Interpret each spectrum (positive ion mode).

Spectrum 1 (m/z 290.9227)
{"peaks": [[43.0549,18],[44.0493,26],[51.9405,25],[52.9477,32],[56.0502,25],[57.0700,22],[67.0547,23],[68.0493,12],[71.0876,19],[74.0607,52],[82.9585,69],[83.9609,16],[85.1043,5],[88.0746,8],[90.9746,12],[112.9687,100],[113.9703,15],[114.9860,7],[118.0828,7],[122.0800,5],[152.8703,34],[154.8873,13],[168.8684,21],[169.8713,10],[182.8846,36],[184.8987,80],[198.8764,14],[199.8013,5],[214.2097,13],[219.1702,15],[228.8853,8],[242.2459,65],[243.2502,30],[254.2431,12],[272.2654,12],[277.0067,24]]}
By mass alone: 88.0746 C4H10NO+, 74.0607 C3H8NO+, 68.0493 C4H6N+, 67.0547 C5H7+, 57.0700 C4H9+, 56.0502 C3H6N+, 44.0493 C2H6N+, 43.0549 C3H7+. Formula: undetermined. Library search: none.

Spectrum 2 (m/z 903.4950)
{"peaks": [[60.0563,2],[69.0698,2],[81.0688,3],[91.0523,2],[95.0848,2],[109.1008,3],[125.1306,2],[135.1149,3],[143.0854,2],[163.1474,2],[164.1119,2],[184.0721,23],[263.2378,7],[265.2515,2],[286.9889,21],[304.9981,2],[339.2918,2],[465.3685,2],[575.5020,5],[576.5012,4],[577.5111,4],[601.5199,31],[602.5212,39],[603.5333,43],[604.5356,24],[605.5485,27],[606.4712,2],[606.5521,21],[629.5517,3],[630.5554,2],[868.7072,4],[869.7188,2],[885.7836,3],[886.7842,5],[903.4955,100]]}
By mass alone: 143.0854 C11H11+, 109.1008 C8H13+, 69.0698 C5H9+. Formula: undetermined. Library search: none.

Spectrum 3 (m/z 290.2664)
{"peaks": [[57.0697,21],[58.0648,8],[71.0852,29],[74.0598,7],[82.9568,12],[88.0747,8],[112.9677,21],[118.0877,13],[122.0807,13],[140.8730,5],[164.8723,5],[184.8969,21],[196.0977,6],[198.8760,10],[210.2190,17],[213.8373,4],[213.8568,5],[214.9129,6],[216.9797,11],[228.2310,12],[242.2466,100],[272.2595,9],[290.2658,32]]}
By mass alone: 122.0807 C4H12NO3+, 88.0747 C4H10NO+, 74.0598 C3H8NO+, 71.0852 C5H11+, 58.0648 C3H8N+, 57.0697 C4H9+. Formula: undetermined. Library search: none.

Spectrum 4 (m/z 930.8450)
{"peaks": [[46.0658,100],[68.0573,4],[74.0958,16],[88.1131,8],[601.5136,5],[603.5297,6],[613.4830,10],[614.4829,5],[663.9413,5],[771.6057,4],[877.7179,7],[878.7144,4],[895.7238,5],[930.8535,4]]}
Ion formula probably C59H112NO6+.
Peaks:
  603.5297 C39H71O4+
  930.8535 precursor

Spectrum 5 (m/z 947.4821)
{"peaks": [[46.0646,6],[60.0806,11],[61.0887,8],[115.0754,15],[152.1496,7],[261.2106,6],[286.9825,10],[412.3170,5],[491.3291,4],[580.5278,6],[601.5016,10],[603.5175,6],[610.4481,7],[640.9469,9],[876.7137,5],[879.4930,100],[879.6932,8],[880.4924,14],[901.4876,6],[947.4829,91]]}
By mass alone: 60.0806 C3H10N+, 46.0646 C2H8N+. Formula: undetermined. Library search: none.

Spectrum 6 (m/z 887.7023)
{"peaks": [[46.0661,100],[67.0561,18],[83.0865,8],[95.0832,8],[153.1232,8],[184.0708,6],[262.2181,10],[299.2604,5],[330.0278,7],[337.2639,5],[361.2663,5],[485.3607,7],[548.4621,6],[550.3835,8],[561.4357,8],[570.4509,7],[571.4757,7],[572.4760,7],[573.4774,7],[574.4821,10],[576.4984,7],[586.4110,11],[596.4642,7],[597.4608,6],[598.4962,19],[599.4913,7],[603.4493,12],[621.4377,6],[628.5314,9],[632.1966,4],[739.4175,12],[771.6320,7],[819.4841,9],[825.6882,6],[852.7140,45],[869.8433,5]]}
By mass alone: 83.0865 C6H11+, 46.0661 C2H8N+. Formula: undetermined. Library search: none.

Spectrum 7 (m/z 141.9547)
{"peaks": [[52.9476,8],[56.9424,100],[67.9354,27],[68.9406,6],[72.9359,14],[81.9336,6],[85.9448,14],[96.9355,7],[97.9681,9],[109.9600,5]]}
Likely inorganic or metal-containing ion.

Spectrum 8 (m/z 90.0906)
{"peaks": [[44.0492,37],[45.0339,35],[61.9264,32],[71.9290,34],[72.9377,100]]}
Ion formula probably C4H12NO+. This spectrum alone may not be enough to confirm it. Much of the strong signal is not assigned to this ion.

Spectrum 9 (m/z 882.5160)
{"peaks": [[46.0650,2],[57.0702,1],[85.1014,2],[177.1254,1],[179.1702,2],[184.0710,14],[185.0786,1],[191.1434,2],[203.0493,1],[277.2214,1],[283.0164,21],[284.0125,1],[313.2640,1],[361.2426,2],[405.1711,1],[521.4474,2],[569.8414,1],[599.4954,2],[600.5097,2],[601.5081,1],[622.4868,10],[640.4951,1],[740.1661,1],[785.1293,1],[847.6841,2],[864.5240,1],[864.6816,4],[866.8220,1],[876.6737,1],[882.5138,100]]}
By mass alone: 85.1014 C6H13+, 57.0702 C4H9+, 46.0650 C2H8N+. Formula: undetermined. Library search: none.

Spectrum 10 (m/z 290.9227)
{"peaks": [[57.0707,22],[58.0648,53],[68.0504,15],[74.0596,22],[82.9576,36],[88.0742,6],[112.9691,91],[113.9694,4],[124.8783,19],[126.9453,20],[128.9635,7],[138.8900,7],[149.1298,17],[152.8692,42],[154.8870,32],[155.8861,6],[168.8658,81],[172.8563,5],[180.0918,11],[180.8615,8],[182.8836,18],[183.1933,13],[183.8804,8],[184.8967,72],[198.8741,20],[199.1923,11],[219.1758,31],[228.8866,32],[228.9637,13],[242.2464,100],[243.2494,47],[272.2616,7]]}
By mass alone: 74.0596 C3H8NO+, 68.0504 C4H6N+, 58.0648 C3H8N+, 57.0707 C4H9+. Formula: undetermined. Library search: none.

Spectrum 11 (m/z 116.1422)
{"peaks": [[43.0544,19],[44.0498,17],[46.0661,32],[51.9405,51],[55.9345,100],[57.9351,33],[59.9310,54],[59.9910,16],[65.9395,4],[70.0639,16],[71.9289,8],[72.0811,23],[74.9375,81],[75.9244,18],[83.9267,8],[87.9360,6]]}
By mass alone: 72.0811 C4H10N+, 44.0498 C2H6N+, 43.0544 C3H7+. Formula: undetermined. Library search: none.

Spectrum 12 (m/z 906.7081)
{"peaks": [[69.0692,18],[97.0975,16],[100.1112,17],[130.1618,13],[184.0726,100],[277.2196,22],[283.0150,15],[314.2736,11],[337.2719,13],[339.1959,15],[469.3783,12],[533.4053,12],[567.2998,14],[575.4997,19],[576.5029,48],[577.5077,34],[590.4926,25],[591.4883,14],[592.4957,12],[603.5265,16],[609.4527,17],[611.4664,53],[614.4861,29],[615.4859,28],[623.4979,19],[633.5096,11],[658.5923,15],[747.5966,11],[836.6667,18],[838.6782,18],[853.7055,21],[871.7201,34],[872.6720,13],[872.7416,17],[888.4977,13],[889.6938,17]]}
By mass alone: 100.1112 C6H14N+, 69.0692 C5H9+. Formula: undetermined. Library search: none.

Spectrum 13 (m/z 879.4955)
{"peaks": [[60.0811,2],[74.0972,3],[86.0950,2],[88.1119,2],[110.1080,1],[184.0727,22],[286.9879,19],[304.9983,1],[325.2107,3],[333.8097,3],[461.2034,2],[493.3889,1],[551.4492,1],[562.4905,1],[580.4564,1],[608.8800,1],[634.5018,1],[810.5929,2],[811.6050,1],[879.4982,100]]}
By mass alone: 88.1119 C5H14N+, 74.0972 C4H12N+, 60.0811 C3H10N+. Formula: undetermined. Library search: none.

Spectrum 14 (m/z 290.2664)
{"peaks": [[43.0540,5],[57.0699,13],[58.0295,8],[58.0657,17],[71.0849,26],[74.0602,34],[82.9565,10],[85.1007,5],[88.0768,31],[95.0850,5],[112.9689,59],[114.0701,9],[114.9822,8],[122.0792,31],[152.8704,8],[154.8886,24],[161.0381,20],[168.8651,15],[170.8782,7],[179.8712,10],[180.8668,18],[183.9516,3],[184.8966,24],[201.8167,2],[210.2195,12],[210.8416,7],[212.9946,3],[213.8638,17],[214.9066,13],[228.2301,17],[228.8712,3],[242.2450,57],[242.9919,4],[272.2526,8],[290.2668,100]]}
By mass alone: 85.1007 C6H13+, 74.0602 C3H8NO+, 71.0849 C5H11+, 58.0657 C3H8N+, 58.0295 C2H4NO+, 57.0699 C4H9+, 43.0540 C3H7+. Formula: undetermined. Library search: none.

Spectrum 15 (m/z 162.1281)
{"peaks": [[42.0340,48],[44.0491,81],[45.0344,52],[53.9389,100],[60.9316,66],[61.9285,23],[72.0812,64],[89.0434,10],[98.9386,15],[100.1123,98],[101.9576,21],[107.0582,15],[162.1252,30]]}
By mass alone: 44.0491 C2H6N+, 42.0340 C2H4N+. Formula: undetermined. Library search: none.

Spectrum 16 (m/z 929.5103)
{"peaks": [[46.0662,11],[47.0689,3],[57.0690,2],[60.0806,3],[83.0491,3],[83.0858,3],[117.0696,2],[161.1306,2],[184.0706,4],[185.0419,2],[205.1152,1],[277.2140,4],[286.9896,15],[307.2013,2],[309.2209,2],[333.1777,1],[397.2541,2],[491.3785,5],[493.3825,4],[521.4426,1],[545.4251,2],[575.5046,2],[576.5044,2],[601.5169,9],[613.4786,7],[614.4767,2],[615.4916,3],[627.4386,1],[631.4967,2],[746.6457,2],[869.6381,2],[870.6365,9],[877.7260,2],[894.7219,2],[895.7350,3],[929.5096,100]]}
By mass alone: 117.0696 C9H9+, 83.0858 C6H11+, 60.0806 C3H10N+, 57.0690 C4H9+, 46.0662 C2H8N+. Formula: undetermined. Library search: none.

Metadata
Source: Homo sapiens
Mass spectrometer: 6545 Q-TOF LC/MS
Data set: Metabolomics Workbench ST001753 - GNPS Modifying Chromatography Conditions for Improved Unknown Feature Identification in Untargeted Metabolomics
